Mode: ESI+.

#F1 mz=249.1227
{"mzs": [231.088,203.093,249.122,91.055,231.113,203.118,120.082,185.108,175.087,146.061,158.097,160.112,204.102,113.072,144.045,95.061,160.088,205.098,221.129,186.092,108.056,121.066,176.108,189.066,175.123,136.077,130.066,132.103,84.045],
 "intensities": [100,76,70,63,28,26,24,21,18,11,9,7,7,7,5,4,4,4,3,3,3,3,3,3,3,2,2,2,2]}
Tentative composition C11H18N2NaO3+. This ion alone may not settle the call. Confidence 0.59. RT = 2.3 min.
Peaks: 91.055: C7H7+ | 95.061: C5H7N2+ | 113.072: C5H9N2O+ | 120.082: C8H10N+ | 144.045: C9H6NO+ | 146.061: C9H8NO+ | 158.097: C11H12N+ (H6NNaO3 lost) | 160.112: C11H14N+ (H4NNaO3 lost) | 175.087: C10H11N2O+ (CH7NaO2 lost) | 203.093: C10H14NNaO2+• | 249.122: C11H18N2NaO3+ (precursor)

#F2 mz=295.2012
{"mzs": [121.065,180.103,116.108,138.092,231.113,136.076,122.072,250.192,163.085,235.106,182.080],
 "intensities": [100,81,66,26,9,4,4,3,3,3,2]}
Small ions: 138.092 C8H12NO+, 121.065 C8H9O+, 116.108 C6H14NO+. No confident formula. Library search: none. RT = 2.4 min

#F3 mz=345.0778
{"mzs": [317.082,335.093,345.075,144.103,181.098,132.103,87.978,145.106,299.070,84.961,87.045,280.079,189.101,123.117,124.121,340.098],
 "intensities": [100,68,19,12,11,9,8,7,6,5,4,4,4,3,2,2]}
Losses from the precursor: CO to 317.082. Small ions: 144.103 C7H14NO2+, 132.103 C6H14NO2+. No confident formula. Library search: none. RT = 2.3 min

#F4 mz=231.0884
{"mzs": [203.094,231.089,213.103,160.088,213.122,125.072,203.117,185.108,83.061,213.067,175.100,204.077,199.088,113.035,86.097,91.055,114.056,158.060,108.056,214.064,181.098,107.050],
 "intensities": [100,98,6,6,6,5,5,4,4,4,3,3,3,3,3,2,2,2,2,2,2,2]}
Ion C11H11N4O2+, likely [M+H]+ of C11H10N4O2; structure open. Confidence 0.84. RT = 2.3 min.
Peaks: 160.088: C9H10N3+ (C2HNO2 lost) | 203.094: C10H11N4O+ (CO lost) | 231.089: C11H11N4O2+ (precursor)
Possible structures for C11H10N4O2 [M+H]+ (probability): O=c1[nH]nc2n(c1=O)CCN2c1ccccc1 0.38 | CC1C(=O)NC2=Nc3ccccc3C(=O)NN21 0.15 | other 0.47

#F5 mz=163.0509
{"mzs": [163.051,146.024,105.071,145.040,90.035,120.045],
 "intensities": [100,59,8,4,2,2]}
[M+H]+ of C8H6N2O2; best candidate, uncertain: Benzoyleneurea, Oc1nc(O)c2ccccc2n1. Confidence 0.66. RT = 2.4 min.
Peaks: 145.040: C8H5N2O+ (H2O lost) | 163.051: C8H7N2O2+ (precursor)
Possible structures for C8H6N2O2 [M+H]+ (probability): Benzoyleneurea, Oc1nc(O)c2ccccc2n1 0.66 | 5-hydroxy-1H-quinazolin-2-one, O=c1ncc2c(O)cccc2[nH]1 0.04 | other 0.30

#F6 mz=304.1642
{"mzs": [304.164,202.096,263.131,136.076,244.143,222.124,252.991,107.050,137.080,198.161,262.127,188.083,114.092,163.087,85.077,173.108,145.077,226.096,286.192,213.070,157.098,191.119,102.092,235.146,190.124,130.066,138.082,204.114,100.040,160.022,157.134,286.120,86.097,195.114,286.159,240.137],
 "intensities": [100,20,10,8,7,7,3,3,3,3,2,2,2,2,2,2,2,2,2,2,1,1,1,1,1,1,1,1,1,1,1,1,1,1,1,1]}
Ion C14H23N3NaO3+, likely [M+Na]+ of C14H23N3O3; structure open. Confidence 0.74. RT = 2.4 min.
Peaks: 85.077: C4H9N2+ | 86.097: C5H12N+ | 100.040: C4H6NO2+ | 102.092: C5H12NO+ | 107.050: C7H7O+ | 114.092: C6H12NO+ | 130.066: C9H8N+ | 136.076: C8H10NO+ | 145.077: C9H9N2+ | 157.098: C7H13N2O2+ | 157.134: C8H17N2O+ | 163.087: C9H11N2O+ | 173.108: C11H13N2+ | 190.124: C12H16NO+ | 191.119: C11H15N2O+ | 195.114: C10H15N2O2+ | 198.161: C10H20N3O+ | 202.096: C9H13N3NaO+ | 204.114: C11H14N3O+ | 222.124: C11H16N3O2+ (C3H7NaO lost) | 235.146: C13H19N2O2+ (CH4NNaO lost) | 244.143: C12H19N3NaO+ (C2H4O2 lost) | 304.164: C14H23N3NaO3+ (precursor)

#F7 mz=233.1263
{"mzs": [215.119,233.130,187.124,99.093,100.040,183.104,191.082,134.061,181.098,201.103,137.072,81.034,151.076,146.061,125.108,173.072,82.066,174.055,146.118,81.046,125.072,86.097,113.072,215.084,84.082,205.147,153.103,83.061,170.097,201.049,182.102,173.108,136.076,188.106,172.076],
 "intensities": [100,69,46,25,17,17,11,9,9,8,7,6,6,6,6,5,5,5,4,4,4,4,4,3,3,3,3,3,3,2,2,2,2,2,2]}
Small ions: 137.072 C7H9N2O+, 125.108 C7H13N2+, 100.040 C4H6NO2+, 99.093 C5H11N2+, 82.066 C5H8N+, 81.034 C5H5O+. No confident formula. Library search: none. RT = 2.4 min

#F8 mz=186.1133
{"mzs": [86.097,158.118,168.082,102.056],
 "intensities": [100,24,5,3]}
Tentative composition C9H16NO3+. Confidence 0.71. RT = 2.2 min.
Peaks: 86.097: C5H12N+ | 158.118: C8H16NO2+ (CO lost)

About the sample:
Listed for the study as a whole: Epicoccum, Bacillus
Acquired on: Q Exactive
Preparation in this study: Crude extracts of 1 L cultures grown for 1 week; analysed on a Q Exactive mass spectrometer.
Material: crude extract of culture
Time: 1 week
Dataset: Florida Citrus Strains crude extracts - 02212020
